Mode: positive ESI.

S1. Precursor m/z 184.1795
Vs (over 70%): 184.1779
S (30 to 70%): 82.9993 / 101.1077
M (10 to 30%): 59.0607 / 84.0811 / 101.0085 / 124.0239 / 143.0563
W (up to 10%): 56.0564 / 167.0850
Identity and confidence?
Low-mass fragments fit 101.1077 C5H13N2+, 84.0811 C5H10N+, 59.0607 C2H7N2+. Commonly read as 84.0811 (lysine or pipecolate immonium), though other structures fit. Elutes at 7.9 min.

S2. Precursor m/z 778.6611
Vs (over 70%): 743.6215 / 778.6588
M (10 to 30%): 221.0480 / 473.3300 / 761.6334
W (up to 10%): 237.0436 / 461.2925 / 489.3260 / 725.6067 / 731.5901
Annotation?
Precursor loses NH3 to 761.6334, H2O + NH3 to 743.6215. Elutes at 9.4 min.

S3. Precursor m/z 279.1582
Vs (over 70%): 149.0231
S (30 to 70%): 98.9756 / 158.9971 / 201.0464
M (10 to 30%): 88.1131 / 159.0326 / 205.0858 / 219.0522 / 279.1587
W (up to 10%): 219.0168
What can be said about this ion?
Probably not a sample metabolite as such: calcium adduct ion, CaC10H27N2O4+. Elutes at 7.9 min.

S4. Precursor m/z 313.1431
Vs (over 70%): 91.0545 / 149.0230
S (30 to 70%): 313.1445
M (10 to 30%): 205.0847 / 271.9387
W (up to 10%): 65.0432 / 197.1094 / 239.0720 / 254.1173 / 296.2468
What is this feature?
Likely Benzyl butyl phthalate, CCCCOC(=O)c1ccccc1C(=O)OCc1ccccc1 or a close isomer (C19H20O4, [M+H]+). Class: Benzene and substituted derivatives. Elutes at 7.7 min.
Possible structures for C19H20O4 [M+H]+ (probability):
- Benzyl butyl phthalate, CCCCOC(=O)c1ccccc1C(=O)OCc1ccccc1 (45%)
- none of these (55%)
Peak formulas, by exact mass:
- 91.0545 C7H7+
- 149.0230 C8H5O3+
- 205.0847 C12H13O3+
- 239.0720 C15H11O3+ (C4H10O lost)
- 313.1445 C19H21O4+ precursor

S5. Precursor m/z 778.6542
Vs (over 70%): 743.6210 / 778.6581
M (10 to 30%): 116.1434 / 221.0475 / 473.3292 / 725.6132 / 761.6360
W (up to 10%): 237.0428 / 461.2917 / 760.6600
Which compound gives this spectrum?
Tentative composition C47H88NO7+. This spectrum alone may not be enough to confirm it. Elutes at 11.9 min.
Peak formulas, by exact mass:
- 725.6132 C47H81O5+ (2 H2O + NH3 lost)
- 743.6210 C47H83O6+ (H2O + NH3 lost)
- 778.6581 C47H88NO7+ precursor

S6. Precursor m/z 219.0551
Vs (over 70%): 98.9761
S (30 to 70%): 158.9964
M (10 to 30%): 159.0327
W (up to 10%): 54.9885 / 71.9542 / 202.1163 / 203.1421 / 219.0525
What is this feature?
Likely metal adduct ion. Elutes at 8.1 min.

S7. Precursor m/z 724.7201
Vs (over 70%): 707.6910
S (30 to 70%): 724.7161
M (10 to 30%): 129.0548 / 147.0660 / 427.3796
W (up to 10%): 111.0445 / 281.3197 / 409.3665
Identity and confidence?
Formula candidates: C46H94NO4+ (score 0.83, explains 89%). The first would be C46H90O4 as [M+NH4]+. If C46H94NO4+: fragment formulas: 707.6910 C46H91O4+, 427.3796 C26H51O4+, 147.0660 C6H11O4+, 129.0548 C6H9O3+. Elutes at 10.4 min.

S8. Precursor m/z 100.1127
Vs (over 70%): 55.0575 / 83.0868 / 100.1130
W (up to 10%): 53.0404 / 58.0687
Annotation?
Ion formula C6H14N+; adduct and structure open. Elutes at 9.5 min.

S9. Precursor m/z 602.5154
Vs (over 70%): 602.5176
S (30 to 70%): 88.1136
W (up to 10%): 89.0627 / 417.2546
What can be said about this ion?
Tentative composition C35H70NO6+. What was isolated is the M+2 isotope of that ion. Elutes at 7.9 min.

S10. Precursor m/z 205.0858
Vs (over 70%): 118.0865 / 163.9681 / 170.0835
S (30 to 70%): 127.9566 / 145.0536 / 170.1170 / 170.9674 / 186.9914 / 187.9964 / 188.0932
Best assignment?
Tentative composition C12H13O3+. This spectrum alone may not be enough to confirm it. Some main peaks are unassigned, so the spectrum may be mixed. Elutes at 7.9 min.

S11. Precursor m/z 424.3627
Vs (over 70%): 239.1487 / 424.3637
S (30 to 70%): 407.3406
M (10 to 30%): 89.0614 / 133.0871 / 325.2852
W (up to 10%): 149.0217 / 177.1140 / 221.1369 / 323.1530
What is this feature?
Tentative composition C22H50NO6+. This spectrum alone may not be enough to confirm it. Elutes at 7.9 min.
Possible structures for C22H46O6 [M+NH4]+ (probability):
- Laureth-5, CCCCCCCCCCCCOCCOCCOCCOCCOCCO (18%)
- CCCCCCCCCCC(C)OCCOCCOCCOCCOCCO (14%)
- CCCCCCCCCC(CC)OCCOCCOCCOCCOCCO (7%)
- none of these (61%)
Peak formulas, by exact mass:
- 239.1487 C10H23O6+
- 424.3637 C22H50NO6+ precursor

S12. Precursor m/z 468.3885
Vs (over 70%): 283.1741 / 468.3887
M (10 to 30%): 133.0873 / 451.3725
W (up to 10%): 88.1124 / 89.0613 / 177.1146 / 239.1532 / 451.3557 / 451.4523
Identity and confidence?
Tentative composition C24H54NO7+. This spectrum alone may not be enough to confirm it. Elutes at 7.9 min.
Possible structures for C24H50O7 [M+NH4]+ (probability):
- CCCCCCCCCCOCC(C)OCC(C)OCCOCCOCCOCCO (in silico) (11%)
- none of these (89%)
Peak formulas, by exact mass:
- 283.1741 C12H27O7+
- 468.3887 C24H54NO7+ precursor

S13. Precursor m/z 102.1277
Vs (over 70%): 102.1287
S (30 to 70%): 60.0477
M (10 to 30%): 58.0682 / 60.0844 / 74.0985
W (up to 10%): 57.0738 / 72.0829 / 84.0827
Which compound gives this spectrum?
Tentative composition C6H16N+. Elutes at 7.9 min.

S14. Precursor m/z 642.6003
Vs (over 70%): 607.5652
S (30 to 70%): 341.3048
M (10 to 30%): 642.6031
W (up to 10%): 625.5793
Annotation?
Tentative composition C39H80NO5+. Elutes at 8.8 min.
Peak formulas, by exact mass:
- 341.3048 C21H41O3+
- 607.5652 C39H75O4+ (H2O + NH3 lost)
- 625.5793 C39H77O5+ (NH3 lost)
- 642.6031 C39H80NO5+ precursor

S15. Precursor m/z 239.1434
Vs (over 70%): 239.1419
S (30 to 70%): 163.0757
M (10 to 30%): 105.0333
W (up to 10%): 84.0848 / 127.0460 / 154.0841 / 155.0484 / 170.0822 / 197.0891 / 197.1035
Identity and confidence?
No annotation. Elutes at 8.2 min.

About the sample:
Sample metadata: method: positive mode; run type: standard; material: lipid standards
Title: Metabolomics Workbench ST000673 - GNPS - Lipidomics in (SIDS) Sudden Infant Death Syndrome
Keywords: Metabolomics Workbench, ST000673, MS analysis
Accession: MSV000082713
